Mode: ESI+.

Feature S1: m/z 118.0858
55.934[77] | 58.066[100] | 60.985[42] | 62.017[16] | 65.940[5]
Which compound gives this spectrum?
Composition C5H12NO2+; not identified further. Much of the strong signal is not assigned to this ion. Eluted at 0.1 min.

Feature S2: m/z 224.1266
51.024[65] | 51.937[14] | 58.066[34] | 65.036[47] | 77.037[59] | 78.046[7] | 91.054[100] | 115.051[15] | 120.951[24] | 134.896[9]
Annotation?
Composition C12H18NO3+; not identified further. This scan alone may not settle the call. Eluted at 0.2 min.
Peak assignments: 51.024 = C4H3+; 58.066 = C3H8N+; 77.037 = C6H5+; 91.054 = C7H7+

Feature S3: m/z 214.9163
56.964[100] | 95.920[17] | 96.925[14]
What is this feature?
Reads as inorganic or metal-containing ion. Eluted at 0.3 min.

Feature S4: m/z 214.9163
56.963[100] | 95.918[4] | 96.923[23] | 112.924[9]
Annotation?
Reads as inorganic or metal-containing ion. Eluted at 0.3 min.

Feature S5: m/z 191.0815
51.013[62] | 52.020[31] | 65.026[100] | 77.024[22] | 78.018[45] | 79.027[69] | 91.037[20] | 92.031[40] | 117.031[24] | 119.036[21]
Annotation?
Composition C10H11N2O2+; not identified further. This scan alone may not settle the call. Much of the strong signal is not assigned to this ion. Eluted at 0.5 min.

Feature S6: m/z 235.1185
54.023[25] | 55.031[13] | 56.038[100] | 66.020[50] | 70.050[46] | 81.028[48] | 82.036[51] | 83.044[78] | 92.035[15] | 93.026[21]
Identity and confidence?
Composition C11H15N4O2+; not identified further. This scan alone may not settle the call. Much of the strong signal is not assigned to this ion. Eluted at 0.5 min.

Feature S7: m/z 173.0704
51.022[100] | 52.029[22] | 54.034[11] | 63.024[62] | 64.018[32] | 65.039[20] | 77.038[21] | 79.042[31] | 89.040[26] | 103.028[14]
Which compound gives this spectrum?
Best ion formula, uncertain: C10H9N2O+. Eluted at 0.5 min.
Peak assignments: 51.022 = C4H3+; 54.034 = C3H4N+; 63.024 = C5H3+; 64.018 = C4H2N+; 65.039 = C5H5+; 77.038 = C6H5+; 89.040 = C7H5+

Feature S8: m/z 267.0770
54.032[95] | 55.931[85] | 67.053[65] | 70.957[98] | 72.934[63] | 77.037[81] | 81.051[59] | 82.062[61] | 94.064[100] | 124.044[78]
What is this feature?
Best ion formula, uncertain: C15H11N2O3+. This scan alone may not settle the call. Much of the strong signal is not assigned to this ion. Eluted at 0.5 min.

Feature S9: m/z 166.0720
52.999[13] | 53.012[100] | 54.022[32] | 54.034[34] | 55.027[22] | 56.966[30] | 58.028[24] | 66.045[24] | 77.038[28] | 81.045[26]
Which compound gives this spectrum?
C6H8N5O+; most likely C6H7N5O as [M+H]+. No structure assigned. Eluted at 0.6 min.
Peak assignments: 53.012 = C2HN2+; 54.034 = C3H4N+; 55.027 = C2H3N2+; 58.028 = C2H4NO+; 81.045 = C4H5N2+
Candidates, with the chance of each: 1-Methylguanine, Cn1c(N)nc2nc[nH]c2c1=O as [M+H]+ (0.04); 9-hydroxy-8-methylpurin-6-amine, Cc1nc2c(N)ncnc2n1O as [M+H]+ (0.04); CCN=NNc1nc[nH]c1C(=O)O as [M+H-H2O]+ (in silico) (0.04); something else (0.88)

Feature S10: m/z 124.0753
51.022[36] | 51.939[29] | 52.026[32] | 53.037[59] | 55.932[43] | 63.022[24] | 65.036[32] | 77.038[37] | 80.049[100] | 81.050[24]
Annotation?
C7H10NO+; most likely C7H9NO as [M+H]+. No structure assigned. Much of the strong signal is not assigned to this ion. Eluted at 0.6 min.

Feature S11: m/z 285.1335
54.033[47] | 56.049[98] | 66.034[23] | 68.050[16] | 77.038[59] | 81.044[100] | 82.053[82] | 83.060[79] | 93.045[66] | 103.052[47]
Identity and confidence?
Ranked ion formulas (unconfirmed): C15H17N4O2+, score 0.53. If right, neutral C15H16N4O2, [M+H]+. Assuming C15H17N4O2+: fragments: 103.052 C8H7+, 93.045 C5H5N2+, 83.060 C4H7N2+, 81.044 C4H5N2+, 77.038 C6H5+, 68.050 C4H6N+, 66.034 C4H4N+, 56.049 C3H6N+, 54.033 C3H4N+. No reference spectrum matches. Eluted at 0.6 min.

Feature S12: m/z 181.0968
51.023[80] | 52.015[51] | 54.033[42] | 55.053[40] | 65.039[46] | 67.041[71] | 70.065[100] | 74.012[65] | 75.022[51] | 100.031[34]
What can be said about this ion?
Best ion formula, uncertain: C9H13N2O2+. Eluted at 0.6 min.
Peak assignments: 51.023 = C4H3+; 54.033 = C3H4N+; 55.053 = C4H7+; 65.039 = C5H5+; 70.065 = C4H8N+

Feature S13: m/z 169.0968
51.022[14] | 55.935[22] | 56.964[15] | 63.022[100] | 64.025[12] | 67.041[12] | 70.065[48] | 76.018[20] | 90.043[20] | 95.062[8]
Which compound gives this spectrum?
C8H13N2O2+; most likely C8H12N2O2 as [M+H]+. No structure assigned. Eluted at 0.7 min.
Peak assignments: 51.022 = C4H3+; 63.022 = C5H3+; 70.065 = C4H8N+
Candidates for C8H14N2O3 [M+H-H2O]+, with the chance of each: Alanyl-proline, CC(N)C(=O)N1CCCC1C(=O)O (0.15); something else (0.85)

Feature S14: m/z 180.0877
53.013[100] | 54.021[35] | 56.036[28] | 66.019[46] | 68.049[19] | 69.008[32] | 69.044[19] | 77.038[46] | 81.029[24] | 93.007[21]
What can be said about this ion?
C7H10N5O+; most likely C7H9N5O as [M+H]+. No structure assigned. Eluted at 0.7 min.
Peak assignments: 53.013 = C2HN2+; 68.049 = C4H6N+; 69.008 = C2HN2O+; 69.044 = C3H5N2+; 93.007 = C4HN2O+

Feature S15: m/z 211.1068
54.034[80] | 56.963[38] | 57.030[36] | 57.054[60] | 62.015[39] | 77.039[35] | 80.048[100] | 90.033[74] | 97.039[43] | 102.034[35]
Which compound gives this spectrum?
Best ion formula, uncertain: C10H15N2O3+. Eluted at 0.7 min.
Peak assignments: 54.034 = C3H4N+; 77.039 = C6H5+; 80.048 = C5H6N+; 90.033 = C6H4N+; 97.039 = C4H5N2O+; 102.034 = C7H4N+
Candidates for C10H14N2O3 [M+H]+, with the chance of each: Aprobarbital, C=CCC1(C(C)C)C(=O)NC(=O)NC1=O (0.25); methyl (4S)-2-(1H-pyrrol-2-yl)-1,3-oxazinane-4-carboxylate, COC(=O)C1CCOC(c2ccc[nH]2)N1 (0.05); something else (0.70)

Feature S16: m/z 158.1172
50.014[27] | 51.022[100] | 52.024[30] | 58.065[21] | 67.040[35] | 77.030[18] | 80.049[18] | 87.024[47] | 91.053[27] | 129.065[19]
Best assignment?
Best ion formula, uncertain: C8H16NO2+. Eluted at 0.8 min.
Peak assignments: 51.022 = C4H3+; 58.065 = C3H8N+; 80.049 = C5H6N+; 91.053 = C7H7+

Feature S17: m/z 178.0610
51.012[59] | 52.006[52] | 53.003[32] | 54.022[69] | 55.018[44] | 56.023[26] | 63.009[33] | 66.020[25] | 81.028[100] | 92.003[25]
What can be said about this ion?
Best ion formula, uncertain: C8H8N3O2+. This scan alone may not settle the call. Much of the strong signal is not assigned to this ion. Eluted at 0.8 min.

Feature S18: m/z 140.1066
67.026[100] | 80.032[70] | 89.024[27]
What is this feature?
Best ion formula, uncertain: C8H14NO+. Much of the strong signal is not assigned to this ion. Eluted at 0.8 min.

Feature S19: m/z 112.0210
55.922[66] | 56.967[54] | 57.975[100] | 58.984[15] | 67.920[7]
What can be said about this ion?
Reads as inorganic or metal-containing ion. This scan alone may not settle the call. Eluted at 0.8 min.

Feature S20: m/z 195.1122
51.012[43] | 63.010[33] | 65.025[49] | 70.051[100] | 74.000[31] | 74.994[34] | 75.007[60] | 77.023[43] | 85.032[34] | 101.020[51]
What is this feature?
Best ion formula, uncertain: C10H15N2O2+. This scan alone may not settle the call. Much of the strong signal is not assigned to this ion. Eluted at 0.9 min.

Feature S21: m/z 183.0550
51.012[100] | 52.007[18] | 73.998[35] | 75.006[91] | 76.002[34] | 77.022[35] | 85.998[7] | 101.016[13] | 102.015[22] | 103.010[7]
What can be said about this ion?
No formula scored well. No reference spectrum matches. Eluted at 0.9 min.

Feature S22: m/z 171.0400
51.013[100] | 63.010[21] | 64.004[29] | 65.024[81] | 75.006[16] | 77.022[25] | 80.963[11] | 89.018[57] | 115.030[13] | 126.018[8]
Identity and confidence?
Best ion formula, uncertain: C9H8NaO2+. Another ion of the same compound would help confirm this. Much of the strong signal is not assigned to this ion. Eluted at 0.9 min.

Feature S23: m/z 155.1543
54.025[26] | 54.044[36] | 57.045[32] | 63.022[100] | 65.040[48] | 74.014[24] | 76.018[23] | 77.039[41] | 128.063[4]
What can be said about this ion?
Best ion formula, uncertain: C9H19N2+. This scan alone may not settle the call. Eluted at 0.9 min.
Peak assignments: 57.045 = C2H5N2+; 63.022 = C5H3+; 77.039 = C6H5+

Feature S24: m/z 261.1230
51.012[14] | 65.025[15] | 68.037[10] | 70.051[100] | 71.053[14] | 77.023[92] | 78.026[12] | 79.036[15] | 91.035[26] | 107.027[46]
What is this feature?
Tentatively cyclo(tyrosyl-prolyl), O=C1NC(Cc2ccc(O)cc2)C(=O)N2CCCC12 or a related isomer (C14H16N2O3, [M+H]+). This scan alone may not settle the call. Eluted at 1.0 min.
Peak assignments: 65.025 = CH5O3+; 77.023 = C2H5O3+
Candidates for C14H16N2O3 [M+H]+, with the chance of each: cyclo(tyrosyl-prolyl), O=C1NC(Cc2ccc(O)cc2)C(=O)N2CCCC12 (0.67); something else (0.33)

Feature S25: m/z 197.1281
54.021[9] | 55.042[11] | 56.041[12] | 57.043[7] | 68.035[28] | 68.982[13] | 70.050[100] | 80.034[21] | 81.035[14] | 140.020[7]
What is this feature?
Best ion formula, uncertain: C10H17N2O2+. This scan alone may not settle the call. Much of the strong signal is not assigned to this ion. Eluted at 1.0 min.

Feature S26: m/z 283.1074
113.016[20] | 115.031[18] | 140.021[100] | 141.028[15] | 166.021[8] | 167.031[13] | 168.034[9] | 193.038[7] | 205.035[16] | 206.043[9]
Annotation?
C16H15N2O3+; most likely C16H14N2O3 as [M+H]+. No structure assigned. Likely class: Harmala alkaloids. This scan alone may not settle the call. Eluted at 1.0 min.
Peak assignments: 141.028 = C5H5N2O3+

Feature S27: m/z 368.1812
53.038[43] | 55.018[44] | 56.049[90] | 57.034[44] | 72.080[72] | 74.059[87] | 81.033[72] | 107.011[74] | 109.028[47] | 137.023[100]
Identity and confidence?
C17H26N3O6+; most likely C17H25N3O6 as [M+H]+. No structure assigned. Eluted at 1.0 min.
Peak assignments: 53.038 = C4H5+; 55.018 = C3H3O+; 56.049 = C3H6N+; 57.034 = C3H5O+; 72.080 = C4H10N+; 74.059 = C3H8NO+; 81.033 = C5H5O+; 109.028 = C6H5O2+; 137.023 = C7H5O3+

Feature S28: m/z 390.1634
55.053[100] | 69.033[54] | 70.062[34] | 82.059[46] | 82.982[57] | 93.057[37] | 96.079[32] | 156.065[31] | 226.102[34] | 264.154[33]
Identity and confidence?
C17H25N3NaO6+; most likely C17H25N3O6 as [M+Na]+. No structure assigned. Another ion of the same compound would help confirm this. Eluted at 1.0 min.
Peak assignments: 55.053 = C4H7+; 69.033 = C4H5O+; 156.065 = C7H10NO3+

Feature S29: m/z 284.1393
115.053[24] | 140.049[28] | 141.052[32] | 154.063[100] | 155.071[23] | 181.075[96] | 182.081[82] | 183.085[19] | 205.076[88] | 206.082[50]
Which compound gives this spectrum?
C16H18N3O2+; most likely C16H17N3O2 as [M+H]+. No structure assigned. Likely class: Harmala alkaloids. Eluted at 1.0 min.
Peak assignments: 115.053 = C9H7+; 140.049 = C10H6N+; 154.063 = C11H8N+; 181.075 = C12H9N2+; 205.076 = C14H9N2+

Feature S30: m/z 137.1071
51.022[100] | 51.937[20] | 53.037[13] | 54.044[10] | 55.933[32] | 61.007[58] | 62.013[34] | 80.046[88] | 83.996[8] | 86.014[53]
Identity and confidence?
Composition C8H13N2+; not identified further. Much of the strong signal is not assigned to this ion. Eluted at 1.0 min.

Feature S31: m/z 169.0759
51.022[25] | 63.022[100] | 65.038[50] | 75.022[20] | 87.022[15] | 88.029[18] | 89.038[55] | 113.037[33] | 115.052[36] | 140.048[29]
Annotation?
Tentatively Norharman, c1ccc2c(c1)[nH]c1cnccc12 (C11H8N2, [M+H]+). Eluted at 1.0 min.
Peak assignments: 51.022 = C4H3+; 63.022 = C5H3+; 65.038 = C5H5+; 89.038 = C7H5+; 113.037 = C9H5+; 140.048 = C10H6N+
Candidates for C11H8N2 [M+H]+, with the chance of each: Norharman, c1ccc2c(c1)[nH]c1cnccc12 (0.52); C1=Cc2c[nH]c3cccc(c23)C=N1 (0.04); something else (0.44)

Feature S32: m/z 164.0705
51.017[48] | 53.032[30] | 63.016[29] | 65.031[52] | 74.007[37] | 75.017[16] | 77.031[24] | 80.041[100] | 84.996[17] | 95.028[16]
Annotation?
Best ion formula, uncertain: C9H10NO2+. This scan alone may not settle the call. Much of the strong signal is not assigned to this ion. Eluted at 1.1 min.

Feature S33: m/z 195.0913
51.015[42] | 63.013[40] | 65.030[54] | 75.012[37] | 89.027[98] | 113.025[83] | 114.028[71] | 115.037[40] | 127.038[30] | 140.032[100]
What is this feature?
Composition C13H11N2+; not identified further. This scan alone may not settle the call. Much of the strong signal is not assigned to this ion. Eluted at 1.1 min.

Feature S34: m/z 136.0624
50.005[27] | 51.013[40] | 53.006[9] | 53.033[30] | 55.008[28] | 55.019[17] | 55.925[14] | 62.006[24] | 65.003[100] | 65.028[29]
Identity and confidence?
Best ion formula, uncertain: C5H6N5+. This scan alone may not settle the call. Much of the strong signal is not assigned to this ion. Eluted at 1.1 min.

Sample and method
Sample origin: Antarctic bacteria
Instrument: Agilent QTOF
Sample metadata: medium: YES
Project: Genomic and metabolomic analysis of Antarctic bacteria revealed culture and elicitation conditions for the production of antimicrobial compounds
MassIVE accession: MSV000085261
